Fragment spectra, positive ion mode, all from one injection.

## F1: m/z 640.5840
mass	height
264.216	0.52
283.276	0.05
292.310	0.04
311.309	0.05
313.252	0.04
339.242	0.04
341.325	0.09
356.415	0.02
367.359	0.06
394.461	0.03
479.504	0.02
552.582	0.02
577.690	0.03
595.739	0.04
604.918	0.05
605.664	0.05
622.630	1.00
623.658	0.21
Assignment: Best ion formula, uncertain: C39H78NO5+. Some main peaks are unassigned, so the spectrum may be mixed. Retention time: 3805 s.

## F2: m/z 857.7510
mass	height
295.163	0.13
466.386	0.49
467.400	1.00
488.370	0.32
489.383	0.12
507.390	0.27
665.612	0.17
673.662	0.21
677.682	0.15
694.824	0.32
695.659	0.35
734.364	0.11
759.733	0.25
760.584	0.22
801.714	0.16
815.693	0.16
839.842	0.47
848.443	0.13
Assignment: Tentatively the lipid HexCer 44:1;O2 (C50H97NO8, [M+NH4]+). This scan alone may not settle the call. Retention time: 3809 s.
Assigned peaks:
  295.163: C15H23N2O4+
  466.386: C28H52NO4+
  467.400: C31H51N2O+
  507.390: C27H55O8+
  677.682: C48H87N+•
  695.659: C47H85NO2+•
  759.733: C49H95N2O3+ (CH6O5 lost)
  801.714: C48H97O8+ (C2H4N2 lost)

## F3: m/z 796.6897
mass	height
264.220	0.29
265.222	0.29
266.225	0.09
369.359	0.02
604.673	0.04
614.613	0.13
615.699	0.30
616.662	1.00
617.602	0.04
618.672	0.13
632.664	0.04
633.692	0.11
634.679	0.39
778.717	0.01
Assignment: Best ion formula, uncertain: C48H92NO7+. What was isolated is the M+2 isotope of that ion. Retention time: 3801 s.

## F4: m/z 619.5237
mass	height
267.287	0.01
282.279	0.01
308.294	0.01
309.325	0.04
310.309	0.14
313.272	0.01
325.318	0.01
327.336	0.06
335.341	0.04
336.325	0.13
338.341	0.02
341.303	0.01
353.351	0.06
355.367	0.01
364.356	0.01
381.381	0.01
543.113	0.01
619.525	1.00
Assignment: Best ion formula, uncertain: C37H72NaO5+. This ion alone may not settle the call. Retention time: 3805 s.

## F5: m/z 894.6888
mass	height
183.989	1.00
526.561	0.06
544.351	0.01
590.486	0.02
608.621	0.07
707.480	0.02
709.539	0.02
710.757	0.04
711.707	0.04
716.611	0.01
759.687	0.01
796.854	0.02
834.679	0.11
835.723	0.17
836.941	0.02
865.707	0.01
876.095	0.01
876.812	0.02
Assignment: Best ion formula, uncertain: C52H97NO8P+. This scan alone may not settle the call. Retention time: 3802 s.

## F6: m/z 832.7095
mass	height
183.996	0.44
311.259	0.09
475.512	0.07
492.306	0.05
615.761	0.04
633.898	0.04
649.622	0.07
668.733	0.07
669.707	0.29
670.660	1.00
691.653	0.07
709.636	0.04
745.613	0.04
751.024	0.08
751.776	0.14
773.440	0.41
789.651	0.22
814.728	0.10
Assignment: Best ion formula, uncertain: C48H96NO9+. What was isolated is the M+2 isotope of that ion. Retention time: 3812 s.

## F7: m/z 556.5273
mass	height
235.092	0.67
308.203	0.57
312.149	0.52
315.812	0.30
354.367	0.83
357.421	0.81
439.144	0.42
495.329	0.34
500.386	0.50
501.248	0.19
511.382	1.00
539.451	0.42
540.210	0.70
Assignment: Best ion formula, uncertain: C34H70NO4+. This scan alone may not settle the call. Retention time: 3801 s.

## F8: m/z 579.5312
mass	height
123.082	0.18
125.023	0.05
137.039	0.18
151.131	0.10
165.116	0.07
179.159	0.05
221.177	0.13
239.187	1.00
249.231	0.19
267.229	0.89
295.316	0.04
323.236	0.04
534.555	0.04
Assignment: Composition C37H71O4+; not identified further. This scan alone may not settle the call. Retention time: 3807 s.

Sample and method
Sample origin: Mus musculus
Acquired on: LTQ Orbitrap Velos
Preparation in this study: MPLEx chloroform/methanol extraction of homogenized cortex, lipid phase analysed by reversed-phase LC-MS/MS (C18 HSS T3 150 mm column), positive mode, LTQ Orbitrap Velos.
Strain: C57BL/6J
Time: 4 days
Treatment: wild-type West Nile virus
Method: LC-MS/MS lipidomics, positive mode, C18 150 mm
Material: brain cortex
Extract: MPLEx chloroform/methanol, lipid phase
Title: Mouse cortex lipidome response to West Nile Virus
